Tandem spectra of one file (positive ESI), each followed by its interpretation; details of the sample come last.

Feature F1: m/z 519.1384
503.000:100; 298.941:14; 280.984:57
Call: Reads as siloxane background ion. This scan alone may not settle the call. Retention 18.5 min.

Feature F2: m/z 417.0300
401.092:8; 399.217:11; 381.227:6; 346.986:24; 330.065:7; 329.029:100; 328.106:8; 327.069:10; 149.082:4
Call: Reads as inorganic or metal-containing ion. This scan alone may not settle the call. Retention 18.5 min.

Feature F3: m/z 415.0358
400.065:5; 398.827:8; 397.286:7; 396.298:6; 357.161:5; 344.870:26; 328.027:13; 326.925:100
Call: Reads as inorganic or metal-containing ion. This scan alone may not settle the call. Retention 18.6 min.

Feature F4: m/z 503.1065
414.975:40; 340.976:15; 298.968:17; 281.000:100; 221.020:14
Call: Reads as siloxane background ion. This scan alone may not settle the call. Retention 18.6 min.

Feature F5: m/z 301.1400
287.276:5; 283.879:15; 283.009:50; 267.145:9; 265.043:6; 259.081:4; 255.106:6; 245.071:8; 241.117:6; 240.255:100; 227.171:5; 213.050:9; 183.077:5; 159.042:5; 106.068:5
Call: Ion formula C16H22NaO4+; adduct and structure open. This ion alone may not settle the call. Retention 18.6 min.

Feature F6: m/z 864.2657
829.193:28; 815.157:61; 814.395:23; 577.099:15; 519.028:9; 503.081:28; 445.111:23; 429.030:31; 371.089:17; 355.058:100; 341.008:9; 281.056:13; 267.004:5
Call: Reads as siloxane background ion. This scan alone may not settle the call. Retention 18.7 min.

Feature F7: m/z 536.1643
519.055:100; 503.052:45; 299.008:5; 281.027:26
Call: Reads as siloxane background ion. This scan alone may not settle the call. Retention 18.8 min.

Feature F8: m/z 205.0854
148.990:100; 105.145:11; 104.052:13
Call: Ion formula C12H13O3+; adduct and structure open. This scan alone may not settle the call. Some main peaks are unassigned, so the spectrum may be mixed. Retention 18.8 min.

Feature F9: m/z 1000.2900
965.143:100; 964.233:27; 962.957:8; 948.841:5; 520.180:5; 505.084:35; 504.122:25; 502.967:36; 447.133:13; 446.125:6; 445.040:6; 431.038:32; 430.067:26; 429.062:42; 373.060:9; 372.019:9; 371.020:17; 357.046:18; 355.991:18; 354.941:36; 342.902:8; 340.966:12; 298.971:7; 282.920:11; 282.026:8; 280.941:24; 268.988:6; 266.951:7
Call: Reads as siloxane background ion. This scan alone may not settle the call. Retention 18.9 min.

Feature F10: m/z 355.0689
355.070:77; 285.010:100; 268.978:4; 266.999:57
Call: Reads as siloxane background ion. Retention 19.0 min.

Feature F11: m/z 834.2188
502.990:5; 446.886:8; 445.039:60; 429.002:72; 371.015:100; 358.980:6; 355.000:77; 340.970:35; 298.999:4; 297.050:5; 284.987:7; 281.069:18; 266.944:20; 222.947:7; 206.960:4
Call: Reads as siloxane background ion. This scan alone may not settle the call. Retention 19.1 min.

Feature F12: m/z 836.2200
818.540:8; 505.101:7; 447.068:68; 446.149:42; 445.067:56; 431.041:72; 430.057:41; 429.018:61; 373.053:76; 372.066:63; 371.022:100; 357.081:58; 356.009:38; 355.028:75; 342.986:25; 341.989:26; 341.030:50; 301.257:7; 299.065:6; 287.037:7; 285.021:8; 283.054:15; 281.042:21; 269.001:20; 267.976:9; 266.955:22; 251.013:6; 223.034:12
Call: Reads as siloxane background ion. This scan alone may not settle the call. Retention 19.1 min.

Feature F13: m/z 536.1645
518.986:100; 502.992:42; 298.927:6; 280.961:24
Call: Reads as siloxane background ion. This scan alone may not settle the call. Retention 19.2 min.

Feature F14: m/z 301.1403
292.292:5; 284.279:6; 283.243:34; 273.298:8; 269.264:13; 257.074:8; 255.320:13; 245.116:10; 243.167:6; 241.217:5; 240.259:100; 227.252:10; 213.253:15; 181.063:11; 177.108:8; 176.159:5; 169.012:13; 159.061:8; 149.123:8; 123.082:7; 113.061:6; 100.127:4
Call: Ion formula C16H22NaO4+; adduct and structure open. This ion alone may not settle the call. Retention 19.3 min.

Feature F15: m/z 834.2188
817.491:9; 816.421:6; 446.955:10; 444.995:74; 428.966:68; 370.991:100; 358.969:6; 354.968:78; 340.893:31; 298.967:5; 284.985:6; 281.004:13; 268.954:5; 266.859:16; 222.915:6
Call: Reads as siloxane background ion. This scan alone may not settle the call. Retention 19.5 min.

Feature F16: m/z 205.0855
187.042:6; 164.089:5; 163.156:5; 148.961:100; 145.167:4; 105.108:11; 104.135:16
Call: Best ion formula, uncertain: C12H13O3+. This scan alone may not settle the call. Some main peaks are unassigned, so the spectrum may be mixed. Retention 19.7 min.

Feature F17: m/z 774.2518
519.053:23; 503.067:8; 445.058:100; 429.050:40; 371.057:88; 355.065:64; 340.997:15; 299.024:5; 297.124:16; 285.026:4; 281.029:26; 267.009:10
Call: Reads as siloxane background ion. This scan alone may not settle the call. Retention 19.7 min.

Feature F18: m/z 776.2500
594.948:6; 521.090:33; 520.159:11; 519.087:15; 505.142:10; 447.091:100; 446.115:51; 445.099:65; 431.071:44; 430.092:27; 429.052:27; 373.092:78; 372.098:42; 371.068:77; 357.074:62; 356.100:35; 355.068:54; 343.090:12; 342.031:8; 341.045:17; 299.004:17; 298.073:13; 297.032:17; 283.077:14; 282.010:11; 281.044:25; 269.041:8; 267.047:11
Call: Reads as siloxane background ion. This scan alone may not settle the call. Retention 19.7 min.

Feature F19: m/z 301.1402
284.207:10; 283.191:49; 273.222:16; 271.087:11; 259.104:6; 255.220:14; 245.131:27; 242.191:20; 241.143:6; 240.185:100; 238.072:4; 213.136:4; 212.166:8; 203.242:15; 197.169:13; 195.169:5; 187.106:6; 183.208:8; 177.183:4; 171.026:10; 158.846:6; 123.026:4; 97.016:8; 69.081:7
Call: Ion formula C16H22NaO4+; adduct and structure open. This ion alone may not settle the call. Retention 20.0 min.

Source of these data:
Instrument: LTQ Velos ETD
Study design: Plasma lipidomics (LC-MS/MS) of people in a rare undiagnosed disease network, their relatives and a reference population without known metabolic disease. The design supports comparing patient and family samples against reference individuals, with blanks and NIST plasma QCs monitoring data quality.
Method: LC-MS/MS lipidomics positive mode
Run type: blank
Project: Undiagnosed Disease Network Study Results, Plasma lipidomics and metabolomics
Tags: metabolomics, lipidomics, rare disease, undiagnosed diseases, plasma
